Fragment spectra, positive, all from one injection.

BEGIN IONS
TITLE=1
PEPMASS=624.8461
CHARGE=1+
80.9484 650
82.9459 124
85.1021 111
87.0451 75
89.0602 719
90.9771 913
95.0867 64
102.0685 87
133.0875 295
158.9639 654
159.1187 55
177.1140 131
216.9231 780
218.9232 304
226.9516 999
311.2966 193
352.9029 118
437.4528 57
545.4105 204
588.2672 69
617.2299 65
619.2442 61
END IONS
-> Reads as inorganic or metal-containing ion. A better scan would help confirm this. tR 7.8 min.

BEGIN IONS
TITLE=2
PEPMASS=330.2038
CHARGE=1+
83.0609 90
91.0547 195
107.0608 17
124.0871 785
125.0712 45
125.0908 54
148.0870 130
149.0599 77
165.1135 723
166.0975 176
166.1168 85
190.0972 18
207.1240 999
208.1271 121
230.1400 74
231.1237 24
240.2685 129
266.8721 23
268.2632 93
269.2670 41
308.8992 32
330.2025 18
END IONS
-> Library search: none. No formula scored well. By mass alone: 166.0975 C8H12N3O+, 124.0871 C6H10N3+, 91.0547 C7H7+, 83.0609 C4H7N2+. Commonly read as 91.0547 (benzyl or tropylium), though other structures fit. tR 7.8 min.

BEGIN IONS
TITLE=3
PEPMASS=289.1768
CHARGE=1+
80.9484 47
82.9455 34
83.0609 62 C4H7N2+
90.9772 81
124.0871 893 C6H10N3+ (C8H11N3O lost)
125.0711 88 C6H9N2O+ (C8H12N4 lost)
125.0906 74
148.0870 64 C8H10N3+ (C6H11N3O lost)
165.1135 252 C8H13N4+ (C6H8N2O lost)
166.0975 999 C8H12N3O+ (C6H9N3 lost)
166.1178 38
167.0815 56
167.1008 90
184.8892 24
190.0975 38
207.1241 24
226.8781 23
231.1235 80 C12H15N4O+ (C2H6N2 lost)
232.1079 52
237.8921 27
244.8887 32
289.1780 32 C14H21N6O+ precursor
END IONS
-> Ion formula probably C14H21N6O+. Another ion of the same compound would help confirm this. tR 7.8 min.

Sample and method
Listed for the study as a whole: Homo sapiens, environmental samples
Acquired on: Orbitrap (Q-Exactive)
Study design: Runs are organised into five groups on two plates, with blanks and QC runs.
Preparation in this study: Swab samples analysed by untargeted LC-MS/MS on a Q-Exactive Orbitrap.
Run details: material: swab
Accession: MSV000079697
